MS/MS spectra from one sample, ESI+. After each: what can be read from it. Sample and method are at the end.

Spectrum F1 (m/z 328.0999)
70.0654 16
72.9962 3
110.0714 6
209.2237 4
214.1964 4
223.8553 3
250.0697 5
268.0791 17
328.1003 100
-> C12H19NNaO8+; most likely C12H19NO8 as [M+Na]+. No structure assigned. This ion alone may not settle the call. tR 0.7 min.
Peaks: m/z 70.0654 C4H8N+; m/z 250.0697 C10H13NNaO5+ (loss of C2H6O3); m/z 268.0791 C10H15NNaO6+ (loss of C2H4O2); m/z 328.1003 precursor

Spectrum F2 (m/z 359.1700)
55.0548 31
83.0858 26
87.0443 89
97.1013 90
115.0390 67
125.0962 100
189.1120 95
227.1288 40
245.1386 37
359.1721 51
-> Best ion formula, uncertain: C17H27O8+. tR 3.8 min.
Peaks: m/z 55.0548 C4H7+; m/z 83.0858 C6H11+; m/z 87.0443 C4H7O2+; m/z 97.1013 C7H13+; m/z 115.0390 C5H7O3+; m/z 125.0962 C8H13O+; m/z 189.1120 C9H17O4+; m/z 227.1288 C12H19O4+; m/z 245.1386 C12H21O5+; m/z 359.1721 precursor

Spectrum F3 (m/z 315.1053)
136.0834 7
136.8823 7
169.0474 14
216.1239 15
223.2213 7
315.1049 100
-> Best ion formula, uncertain: C12H20NaO8+. tR 1.5 min.

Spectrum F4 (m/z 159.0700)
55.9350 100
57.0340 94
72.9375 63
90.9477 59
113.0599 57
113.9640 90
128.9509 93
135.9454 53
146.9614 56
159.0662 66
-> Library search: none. No formula scored well. tR 0.6 min.

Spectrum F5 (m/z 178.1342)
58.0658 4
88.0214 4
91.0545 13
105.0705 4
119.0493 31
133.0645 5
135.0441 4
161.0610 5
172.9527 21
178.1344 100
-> Best ion formula, uncertain: C10H16N3+. tR 1.3 min.

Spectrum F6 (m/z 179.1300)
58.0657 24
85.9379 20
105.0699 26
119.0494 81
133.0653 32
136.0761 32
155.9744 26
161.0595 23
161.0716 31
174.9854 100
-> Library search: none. No formula scored well. Low-mass fragments fit 136.0761 C8H10NO+, 105.0699 C8H9+, 58.0657 C3H8N+. Often a marker: 136.0761 (tyrosine immonium); isomers are possible. tR 1.0 min.

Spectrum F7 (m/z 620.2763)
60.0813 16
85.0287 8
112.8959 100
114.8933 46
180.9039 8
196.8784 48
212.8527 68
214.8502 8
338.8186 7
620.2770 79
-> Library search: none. No formula scored well. Low-mass fragments fit 85.0287 C4H5O2+, 60.0813 C3H10N+. tR 0.3 min.

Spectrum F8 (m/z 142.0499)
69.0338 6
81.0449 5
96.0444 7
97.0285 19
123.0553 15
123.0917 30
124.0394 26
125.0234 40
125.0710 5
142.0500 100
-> Best ion formula, uncertain: C6H8NO3+. tR 0.3 min.
Peaks: m/z 69.0338 C4H5O+ (loss of C2H3NO2); m/z 96.0444 C5H6NO+ (loss of CH2O2); m/z 97.0285 C5H5O2+ (loss of CH3NO); m/z 124.0394 C6H6NO2+ (loss of H2O); m/z 125.0234 C6H5O3+ (loss of NH3); m/z 142.0500 precursor

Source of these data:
Sample origin: Homo sapiens
Acquired on: Q Exactive
This injection: material: saliva; time: 19:00 h; extract: 80% methanol
Study: SEED - Saliva Dataset
